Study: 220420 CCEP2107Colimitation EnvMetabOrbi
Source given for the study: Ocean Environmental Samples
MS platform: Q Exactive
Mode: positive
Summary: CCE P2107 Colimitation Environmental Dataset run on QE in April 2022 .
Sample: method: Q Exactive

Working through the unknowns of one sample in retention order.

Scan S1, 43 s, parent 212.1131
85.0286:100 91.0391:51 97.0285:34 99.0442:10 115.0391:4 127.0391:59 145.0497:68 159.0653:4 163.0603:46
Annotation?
Tentatively Methyl beta-galactoside, COC1OC(CO)C(O)C(O)C1O or a related isomer (C7H14O6, [M+NH4]+). Class: Organooxygen compounds. Confidence 0.51.
Assigned peaks: 163.0603 = C6H11O5+ loss of CH7NO | 159.0653 = C7H11O4+ loss of 2 H2O + NH3 | 145.0497 = C6H9O4+ loss of CH9NO2 | 127.0391 = C6H7O3+ loss of CH11NO3 | 115.0391 = C5H7O3+ loss of C2H11NO3 | 99.0442 = C5H7O2+ | 97.0285 = C5H5O2+ | 91.0391 = C3H7O3+ | 85.0286 = C4H5O2+
Ranked candidates for C7H14O6 [M+NH4]+: Methyl beta-galactoside, COC1OC(CO)C(O)C(O)C1O (0.51) | 1-(5-hydroxy-4-methoxy-1,3-dioxan-2-yl)ethane-1,2-diol, COC1OC(C(O)CO)OCC1O (0.11) | none of these (0.38)

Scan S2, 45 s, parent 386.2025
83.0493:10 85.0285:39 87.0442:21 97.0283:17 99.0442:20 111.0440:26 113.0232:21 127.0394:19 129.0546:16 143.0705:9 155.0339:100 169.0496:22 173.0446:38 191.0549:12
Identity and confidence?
Small ions: 173.0446 C7H9O5+, 169.0496 C8H9O4+, 155.0339 C7H7O4+, 143.0705 C7H11O3+, 129.0546 C6H9O3+, 127.0394 C6H7O3+, 113.0232 C5H5O3+, 111.0440 C6H7O2+, 99.0442 C5H7O2+, 97.0283 C5H5O2+, 87.0442 C4H7O2+, 85.0285 C4H5O2+, 83.0493 C5H7O+.

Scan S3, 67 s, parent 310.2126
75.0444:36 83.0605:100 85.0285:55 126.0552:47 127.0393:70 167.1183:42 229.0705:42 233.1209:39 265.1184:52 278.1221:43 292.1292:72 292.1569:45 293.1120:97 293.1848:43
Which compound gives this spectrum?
Small ions: 167.1183 C9H15N2O+, 127.0393 C6H7O3+, 126.0552 C6H8NO2+, 85.0285 C4H5O2+, 83.0605 C4H7N2+, 75.0444 C3H7O2+.

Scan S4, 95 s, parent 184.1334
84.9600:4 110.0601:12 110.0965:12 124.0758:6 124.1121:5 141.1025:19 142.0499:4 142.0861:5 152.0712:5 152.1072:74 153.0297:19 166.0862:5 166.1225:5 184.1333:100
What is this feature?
C10H18NO2+; most likely C10H17NO2 as [M+H]+. No structure assigned. Confidence 0.84.
Assigned peaks: 184.1333 = precursor | 166.1225 = C10H16NO+ loss of H2O | 152.1072 = C9H14NO+ loss of CH4O | 142.0861 = C7H12NO2+ loss of C3H6 | 124.1121 = C8H14N+ loss of C2H4O2 | 124.0758 = C7H10NO+ loss of C3H8O | 110.0965 = C7H12N+ loss of C3H6O2 | 110.0601 = C6H8NO+ loss of C4H10O

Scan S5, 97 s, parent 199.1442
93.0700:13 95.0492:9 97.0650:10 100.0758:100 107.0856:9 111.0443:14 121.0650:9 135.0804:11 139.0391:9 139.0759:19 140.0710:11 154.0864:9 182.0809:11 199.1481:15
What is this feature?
Ion formula probably C10H19N2O2+. Confidence 0.78.
Assigned peaks: 154.0864 = C8H12NO2+ loss of C2H7N | 140.0710 = C7H10NO2+ loss of C3H9N | 139.0759 = C8H11O2+ loss of C2H8N2 | 135.0804 = C9H11O+ loss of CH8N2O | 121.0650 = C8H9O+ loss of C2H10N2O | 111.0443 = C6H7O2+ loss of C4H12N2 | 107.0856 = C8H11+ loss of C2H8N2O2 | 100.0758 = C5H10NO+ loss of C5H9NO | 97.0650 = C6H9O+ | 95.0492 = C6H7O+ | 93.0700 = C7H9+

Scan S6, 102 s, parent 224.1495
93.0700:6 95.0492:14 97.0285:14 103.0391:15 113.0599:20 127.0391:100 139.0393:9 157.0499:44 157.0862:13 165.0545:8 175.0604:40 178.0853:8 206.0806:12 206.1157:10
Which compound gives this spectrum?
No confident match or formula.

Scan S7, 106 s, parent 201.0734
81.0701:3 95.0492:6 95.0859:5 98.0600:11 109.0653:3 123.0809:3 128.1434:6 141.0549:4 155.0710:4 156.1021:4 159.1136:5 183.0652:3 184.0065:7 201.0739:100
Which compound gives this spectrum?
Small ions: 98.0600 C5H8NO+.

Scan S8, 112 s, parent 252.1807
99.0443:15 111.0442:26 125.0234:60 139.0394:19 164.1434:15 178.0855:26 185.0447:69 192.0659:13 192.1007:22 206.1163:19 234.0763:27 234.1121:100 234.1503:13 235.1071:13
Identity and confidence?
Not annotated.

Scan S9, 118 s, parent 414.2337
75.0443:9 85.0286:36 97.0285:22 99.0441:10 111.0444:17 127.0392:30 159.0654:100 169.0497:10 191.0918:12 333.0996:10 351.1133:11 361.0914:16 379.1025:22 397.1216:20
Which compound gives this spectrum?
C17H36NO10+; most likely C17H32O10 as [M+NH4]+. No structure assigned. Confidence 0.82.
Assigned peaks: 191.0918 = C8H15O5+ | 169.0497 = C8H9O4+ | 159.0654 = C7H11O4+ | 127.0392 = C6H7O3+ | 111.0444 = C6H7O2+ | 99.0441 = C5H7O2+ | 97.0285 = C5H5O2+ | 85.0286 = C4H5O2+ | 75.0443 = C3H7O2+

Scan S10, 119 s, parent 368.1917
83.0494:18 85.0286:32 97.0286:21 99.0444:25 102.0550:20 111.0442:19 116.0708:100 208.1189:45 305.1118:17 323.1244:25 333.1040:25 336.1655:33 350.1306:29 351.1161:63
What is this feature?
Precursor loses CH4O to 336.1655. Small ions: 116.0708 C5H10NO2+, 111.0442 C6H7O2+, 102.0550 C4H8NO2+, 99.0444 C5H7O2+, 97.0286 C5H5O2+, 85.0286 C4H5O2+, 83.0494 C5H7O+.

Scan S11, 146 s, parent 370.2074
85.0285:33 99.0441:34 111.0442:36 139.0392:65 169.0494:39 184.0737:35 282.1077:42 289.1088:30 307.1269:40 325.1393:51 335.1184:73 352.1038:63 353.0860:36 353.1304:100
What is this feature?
Small ions: 169.0494 C8H9O4+, 139.0392 C7H7O3+, 111.0442 C6H7O2+, 99.0441 C5H7O2+, 85.0285 C4H5O2+.

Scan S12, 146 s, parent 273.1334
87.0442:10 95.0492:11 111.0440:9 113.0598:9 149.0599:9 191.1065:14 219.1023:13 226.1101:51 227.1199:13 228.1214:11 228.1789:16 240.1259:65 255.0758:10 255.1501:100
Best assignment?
Precursor loses 3 H2O to 219.1023. Small ions: 113.0598 C6H9O2+, 111.0440 C6H7O2+, 95.0492 C6H7O+, 87.0442 C4H7O2+.

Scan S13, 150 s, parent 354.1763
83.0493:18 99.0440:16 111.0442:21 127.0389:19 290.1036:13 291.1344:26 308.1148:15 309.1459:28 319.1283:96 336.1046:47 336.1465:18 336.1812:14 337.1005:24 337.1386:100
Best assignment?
Small ions: 127.0389 C6H7O3+, 111.0442 C6H7O2+, 99.0440 C5H7O2+, 83.0493 C5H7O+.

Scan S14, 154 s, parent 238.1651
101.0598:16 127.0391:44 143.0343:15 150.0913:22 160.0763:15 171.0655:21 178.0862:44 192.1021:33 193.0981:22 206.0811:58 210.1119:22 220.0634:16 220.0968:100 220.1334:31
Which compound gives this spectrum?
Ion formula probably C10H24NO5+. Another ion of the same compound would help confirm this.

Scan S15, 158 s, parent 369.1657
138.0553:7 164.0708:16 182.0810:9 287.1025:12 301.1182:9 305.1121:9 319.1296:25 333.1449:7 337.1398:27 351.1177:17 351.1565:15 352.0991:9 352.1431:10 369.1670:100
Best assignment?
Ion formula probably C17H25N2O7+. Another ion of the same compound would help confirm this. Confidence 0.70.
Assigned peaks: 369.1670 = precursor | 351.1565 = C17H23N2O6+ loss of H2O | 337.1398 = C16H21N2O6+ loss of CH4O | 333.1449 = C17H21N2O5+ loss of 2 H2O | 319.1296 = C16H19N2O5+ loss of CH6O2 | 301.1182 = C16H17N2O4+ loss of CH8O3 | 287.1025 = C15H15N2O4+ loss of C2H10O3 | 182.0810 = C9H12NO3+ | 164.0708 = C9H10NO2+ | 138.0553 = C7H8NO2+

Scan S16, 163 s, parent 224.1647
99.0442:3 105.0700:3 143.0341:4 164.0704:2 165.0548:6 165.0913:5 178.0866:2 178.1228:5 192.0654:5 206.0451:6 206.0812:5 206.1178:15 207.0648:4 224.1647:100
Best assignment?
Ion formula probably C13H22NO2+.

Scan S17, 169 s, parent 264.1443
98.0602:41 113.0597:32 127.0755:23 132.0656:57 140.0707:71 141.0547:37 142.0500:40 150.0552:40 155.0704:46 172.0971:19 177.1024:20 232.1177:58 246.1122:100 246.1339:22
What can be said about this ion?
C11H22NO6+; most likely C11H21NO6 as [M+H]+. No structure assigned. Confidence 0.85.
Assigned peaks: 246.1339 = C11H20NO5+ loss of H2O | 232.1177 = C10H18NO5+ loss of CH4O | 172.0971 = C8H14NO3+ loss of C3H8O3 | 155.0704 = C8H11O3+ | 150.0552 = C8H8NO2+ | 142.0500 = C6H8NO3+ | 141.0547 = C7H9O3+ | 140.0707 = C7H10NO2+ | 132.0656 = C5H10NO3+ | 127.0755 = C7H11O2+ | 113.0597 = C6H9O2+ | 98.0602 = C5H8NO+

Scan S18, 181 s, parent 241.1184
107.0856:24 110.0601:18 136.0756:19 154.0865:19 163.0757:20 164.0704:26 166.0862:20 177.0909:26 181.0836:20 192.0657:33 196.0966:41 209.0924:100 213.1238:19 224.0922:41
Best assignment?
C11H17N2O4+; most likely C11H16N2O4 as [M+H]+. No structure assigned. Confidence 0.83.
Assigned peaks: 224.0922 = C11H14NO4+ loss of NH3 | 213.1238 = C10H17N2O3+ loss of CO | 209.0924 = C10H13N2O3+ loss of CH4O | 196.0966 = C10H14NO3+ loss of CH3NO | 192.0657 = C10H10NO3+ loss of CH7NO | 166.0862 = C9H12NO2+ loss of C2H5NO2 | 164.0704 = C9H10NO2+ loss of C2H7NO2 | 163.0757 = C10H11O2+ loss of CH6N2O2 | 154.0865 = C8H12NO2+ loss of C3H5NO2 | 136.0756 = C8H10NO+ | 110.0601 = C6H8NO+ | 107.0856 = C8H11+

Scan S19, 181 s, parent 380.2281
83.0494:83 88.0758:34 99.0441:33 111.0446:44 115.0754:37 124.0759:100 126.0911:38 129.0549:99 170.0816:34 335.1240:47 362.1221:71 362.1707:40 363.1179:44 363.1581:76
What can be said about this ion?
Small ions: 170.0816 C8H12NO3+, 129.0549 C6H9O3+, 126.0911 C7H12NO+, 124.0759 C7H10NO+, 115.0754 C6H11O2+, 111.0446 C6H7O2+, 99.0441 C5H7O2+, 88.0758 C4H10NO+, 83.0494 C5H7O+. Candidate ion formulas, none certain: C17H34NO8+, score 0.45.

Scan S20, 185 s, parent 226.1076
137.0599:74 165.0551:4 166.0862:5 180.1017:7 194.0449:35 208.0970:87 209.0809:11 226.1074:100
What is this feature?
C11H16NO4+; most likely C11H15NO4 as [M+H]+. No structure assigned. Confidence 0.89.
Assigned peaks: 226.1074 = precursor | 209.0809 = C11H13O4+ loss of NH3 | 208.0970 = C11H14NO3+ loss of H2O | 180.1017 = C10H14NO2+ loss of CH2O2 | 166.0862 = C9H12NO2+ loss of C2H4O2 | 165.0551 = C9H9O3+ loss of C2H7NO | 137.0599 = C8H9O2+ loss of C3H7NO2

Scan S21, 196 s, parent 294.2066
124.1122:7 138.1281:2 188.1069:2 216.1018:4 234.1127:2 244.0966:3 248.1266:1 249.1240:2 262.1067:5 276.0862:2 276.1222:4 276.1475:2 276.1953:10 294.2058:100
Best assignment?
Composition C17H28NO3+; not identified further.

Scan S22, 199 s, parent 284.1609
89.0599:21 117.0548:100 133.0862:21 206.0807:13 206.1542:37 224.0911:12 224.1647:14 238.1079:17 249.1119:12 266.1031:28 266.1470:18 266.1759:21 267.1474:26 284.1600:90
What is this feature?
Ion formula probably C13H22N3O4+. The call may need more than this one scan. Confidence 0.64.
Assigned peaks: 284.1600 = precursor | 238.1079 = C12H16NO4+ loss of CH6N2 | 224.0911 = C11H14NO4+ loss of C2H8N2 | 206.0807 = C11H12NO3+ loss of C2H10N2O | 133.0862 = C6H13O3+ | 117.0548 = C5H9O3+ | 89.0599 = C4H9O2+
Ranked candidates for C13H21N3O4 [M+H]+: Pro-Ala-Pro, CC(NC(=O)C1CCCN1)C(=O)N1CCCC1C(=O)O (0.09) | Ala-Pro-Pro, CC(N)C(=O)N1CCCC1C(=O)N1CCCC1C(=O)O (0.05) | none of these (0.86)

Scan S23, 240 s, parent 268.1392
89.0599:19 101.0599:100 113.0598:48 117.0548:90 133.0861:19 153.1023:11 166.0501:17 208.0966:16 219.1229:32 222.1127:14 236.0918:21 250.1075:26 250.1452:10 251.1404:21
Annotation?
C10H22NO7+; most likely C10H18O7 as [M+NH4]+. No structure assigned. Confidence 0.89.
Assigned peaks: 166.0501 = C8H8NO3+ | 133.0861 = C6H13O3+ | 117.0548 = C5H9O3+ | 113.0598 = C6H9O2+ | 101.0599 = C5H9O2+ | 89.0599 = C4H9O2+

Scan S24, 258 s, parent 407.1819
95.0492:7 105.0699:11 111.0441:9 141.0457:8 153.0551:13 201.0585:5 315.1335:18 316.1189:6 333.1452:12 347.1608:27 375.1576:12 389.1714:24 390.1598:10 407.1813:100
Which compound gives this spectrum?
Precursor loses H2O to 389.1714, C2H4O2 to 347.1608, C3H9NO2 to 316.1189. Candidate ion formulas, none certain: C20H27N2O7+, score 0.74. The first would be C20H26N2O7 as [M+H]+. If C20H27N2O7+: assigned ions: 389.1714 C20H25N2O6+, 347.1608 C18H23N2O5+, 333.1452 C17H21N2O5+, 316.1189 C17H18NO5+, 315.1335 C17H19N2O4+, 153.0551 C8H9O3+, 141.0457 C9H5N2+, 111.0441 C6H7O2+, 105.0699 C8H9+, 95.0492 C6H7O+.

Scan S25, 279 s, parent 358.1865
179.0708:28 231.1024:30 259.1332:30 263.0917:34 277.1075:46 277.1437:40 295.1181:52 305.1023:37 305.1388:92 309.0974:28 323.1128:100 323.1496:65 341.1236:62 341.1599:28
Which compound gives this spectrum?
C17H28NO7+; most likely C17H24O7 as [M+NH4]+. No structure assigned. Confidence 0.90.
Assigned peaks: 341.1599 = C17H25O7+ loss of NH3 | 323.1496 = C17H23O6+ loss of H2O + NH3 | 305.1388 = C17H21O5+ loss of 2 H2O + NH3 | 295.1181 = C15H19O6+ loss of C2H9NO | 277.1437 = C16H21O4+ loss of CH7NO3 | 277.1075 = C15H17O5+ loss of C2H11NO2 | 263.0917 = C14H15O5+ loss of C3H13NO2 | 259.1332 = C16H19O3+ loss of CH9NO4 | 231.1024 = C14H15O3+ | 179.0708 = C10H11O3+

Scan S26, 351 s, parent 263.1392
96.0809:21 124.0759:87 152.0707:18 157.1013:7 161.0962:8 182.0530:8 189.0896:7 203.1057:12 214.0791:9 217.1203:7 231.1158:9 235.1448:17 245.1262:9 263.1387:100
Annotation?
Ion formula probably C14H19N2O3+. Confidence 0.80.
Assigned peaks: 263.1387 = precursor | 235.1448 = C13H19N2O2+ loss of CO | 161.0962 = C11H13O+ | 157.1013 = C12H13+ | 152.0707 = C8H10NO2+ | 124.0759 = C7H10NO+ | 96.0809 = C6H10N+

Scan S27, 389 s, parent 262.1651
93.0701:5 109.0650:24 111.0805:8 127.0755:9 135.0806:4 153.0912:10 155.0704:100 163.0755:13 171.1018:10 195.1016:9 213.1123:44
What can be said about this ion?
C12H24NO5+; most likely C12H20O5 as [M+NH4]+. No structure assigned. Some main peaks are unassigned, so the spectrum may be mixed.

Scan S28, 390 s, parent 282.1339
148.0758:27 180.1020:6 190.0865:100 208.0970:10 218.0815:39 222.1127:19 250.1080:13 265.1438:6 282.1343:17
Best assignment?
C14H20NO5+; most likely C14H19NO5 as [M+H]+. No structure assigned. Confidence 0.89.
Assigned peaks: 282.1343 = precursor | 250.1080 = C13H16NO4+ loss of CH4O | 222.1127 = C12H16NO3+ loss of C2H4O2 | 218.0815 = C12H12NO3+ loss of C2H8O2 | 208.0970 = C11H14NO3+ loss of C3H6O2 | 190.0865 = C11H12NO2+ loss of C3H8O3 | 180.1020 = C10H14NO2+ | 148.0758 = C9H10NO+

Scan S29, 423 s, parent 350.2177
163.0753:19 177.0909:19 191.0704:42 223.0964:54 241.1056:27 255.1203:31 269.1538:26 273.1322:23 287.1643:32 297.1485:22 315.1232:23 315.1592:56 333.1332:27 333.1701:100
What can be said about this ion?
Ion formula probably C16H32NO7+. Another ion of the same compound would help confirm this. Some main peaks are unassigned, so the spectrum may be mixed.
